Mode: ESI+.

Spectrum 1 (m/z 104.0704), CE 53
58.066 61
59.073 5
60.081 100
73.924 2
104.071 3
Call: Ion C4H10NO2+, likely [M+H]+ of C4H9NO2; structure open. The spectrum may be mixed. It comes off at 26.4 min.
Annotated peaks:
- 104.071 C4H10NO2+ precursor
- 60.081 C3H10N+ (CO2 lost)
- 58.066 C3H8N+ (CH2O2 lost)

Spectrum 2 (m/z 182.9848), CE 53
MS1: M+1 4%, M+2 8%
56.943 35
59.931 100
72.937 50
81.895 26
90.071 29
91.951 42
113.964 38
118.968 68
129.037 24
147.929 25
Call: Reads as inorganic or metal-containing ion. It comes off at 26.4 min.

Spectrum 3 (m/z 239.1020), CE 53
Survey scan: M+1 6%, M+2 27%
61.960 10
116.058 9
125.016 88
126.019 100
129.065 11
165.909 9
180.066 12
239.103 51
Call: Ion formula C13H17ClNO+; adduct and structure open. The selected precursor is its M+1 isotope peak. It comes off at 26.4 min.

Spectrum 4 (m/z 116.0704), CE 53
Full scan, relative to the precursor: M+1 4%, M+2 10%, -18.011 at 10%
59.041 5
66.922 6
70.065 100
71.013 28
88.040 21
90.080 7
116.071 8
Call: Tentatively Proline, O=C(O)C1CCCN1 (C5H9NO2, [M+H]+). It comes off at 26.4 min.
Chance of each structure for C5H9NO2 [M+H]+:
- Proline, O=C(O)C1CCCN1: 0.59
- something else: 0.41
Annotated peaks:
- 116.071 C5H10NO2+ precursor
- 88.040 C3H6NO2+ (C2H4 lost)
- 71.013 C3H3O2+ (C2H7N lost)
- 70.065 C4H8N+ (CH2O2 lost)

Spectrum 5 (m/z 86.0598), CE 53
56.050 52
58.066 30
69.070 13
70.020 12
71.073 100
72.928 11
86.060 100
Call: Ion C4H8NO+, likely [M+H]+ of C4H7NO; structure open. The spectrum may be mixed. It comes off at 26.4 min.

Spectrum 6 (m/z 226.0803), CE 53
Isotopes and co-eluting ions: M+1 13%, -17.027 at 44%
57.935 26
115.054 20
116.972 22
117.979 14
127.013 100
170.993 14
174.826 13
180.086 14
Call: Ion formula C12H15ClNO+; adduct and structure open. The selected precursor is its M+2 isotope peak. It comes off at 26.4 min.

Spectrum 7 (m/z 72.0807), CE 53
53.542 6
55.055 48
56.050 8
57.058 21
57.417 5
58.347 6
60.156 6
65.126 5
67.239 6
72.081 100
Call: Ion C4H10N+, likely [M+H]+ of C4H9N; structure open. It comes off at 26.4 min.
Annotated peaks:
- 72.081 C4H10N+ precursor
- 56.050 C3H6N+ (CH4 lost)
- 55.055 C4H7+ (NH3 lost)

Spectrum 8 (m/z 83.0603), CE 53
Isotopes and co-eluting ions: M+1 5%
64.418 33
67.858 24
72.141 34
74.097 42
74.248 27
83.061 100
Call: Ion formula C4H7N2+; adduct and structure open. A better scan would help confirm this. Much of the strong signal is not assigned to this ion. It comes off at 26.5 min.

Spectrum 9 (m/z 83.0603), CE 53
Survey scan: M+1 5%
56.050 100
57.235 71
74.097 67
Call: Ion C4H7N2+, likely [M+H]+ of C4H6N2; structure open. Much of the strong signal is not assigned to this ion. It comes off at 26.5 min.

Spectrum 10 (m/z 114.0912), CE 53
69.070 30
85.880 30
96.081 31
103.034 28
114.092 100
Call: Ion C6H12NO+, likely [M+H]+ of C6H11NO; structure open. The spectrum may be mixed. It comes off at 26.5 min.
Chance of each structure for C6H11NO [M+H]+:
- Caprolactam, OC1=NCCCCC1: 0.34
- [(2S)-3-methylidenepyrrolidin-2-yl]methanol, C=C1CCNC1CO: 0.10
- Cyclohexanone oxime, ON=C1CCCCC1: 0.07
- something else: 0.49
Annotated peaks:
- 114.092 C6H12NO+ precursor
- 96.081 C6H10N+ (H2O lost)
- 69.070 C5H9+ (CH3NO lost)

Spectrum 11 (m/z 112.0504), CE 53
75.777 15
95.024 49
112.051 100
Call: Ion C4H6N3O+, likely [M+H]+ of C4H5N3O; structure open. A better scan would help confirm this. It comes off at 26.5 min.
Chance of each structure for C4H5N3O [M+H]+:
- Cytosine, N=c1ccnc(O)[nH]1: 0.31
- Imexon, NC1=NC(=O)N2CC12: 0.05
- something else: 0.64
Annotated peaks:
- 112.051 C4H6N3O+ precursor
- 95.024 C4H3N2O+ (NH3 lost)

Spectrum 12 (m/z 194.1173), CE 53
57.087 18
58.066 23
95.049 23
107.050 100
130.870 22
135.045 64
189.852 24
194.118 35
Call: Losses from the precursor: C3H9N to 135.045. It comes off at 26.5 min.

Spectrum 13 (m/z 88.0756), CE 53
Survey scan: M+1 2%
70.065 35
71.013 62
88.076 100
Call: Ion C4H10NO+, likely [M+H]+ of C4H9NO; structure open. It comes off at 26.5 min.

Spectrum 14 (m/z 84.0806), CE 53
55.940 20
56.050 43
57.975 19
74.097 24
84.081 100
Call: Ion C5H10N+, likely [M+H]+ of C5H9N; structure open. The spectrum may be mixed. It comes off at 26.5 min.

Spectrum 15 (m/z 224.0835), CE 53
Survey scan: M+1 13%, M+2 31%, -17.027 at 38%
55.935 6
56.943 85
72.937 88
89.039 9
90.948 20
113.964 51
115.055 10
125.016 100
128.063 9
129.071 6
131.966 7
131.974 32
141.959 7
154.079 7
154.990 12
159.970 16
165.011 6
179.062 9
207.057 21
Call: Losses from the precursor: NH3 to 207.057. It comes off at 26.5 min.

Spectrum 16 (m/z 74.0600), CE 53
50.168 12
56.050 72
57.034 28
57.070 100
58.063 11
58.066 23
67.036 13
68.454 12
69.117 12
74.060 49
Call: Ion C3H8NO+, likely [M+H]+ of C3H7NO; structure open. The spectrum may be mixed. It comes off at 26.5 min.

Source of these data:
Sample origin: Rattus norvegicus
Acquired on: Thermo Q Exactive Orbitrap
Study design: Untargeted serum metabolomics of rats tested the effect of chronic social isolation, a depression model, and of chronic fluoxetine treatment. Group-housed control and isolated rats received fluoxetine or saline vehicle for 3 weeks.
Sample: time: 3 weeks treatment; health: chronic social isolation (depression model); dose: 15 mg/kg/day; material: serum; treatment: fluoxetine
Project: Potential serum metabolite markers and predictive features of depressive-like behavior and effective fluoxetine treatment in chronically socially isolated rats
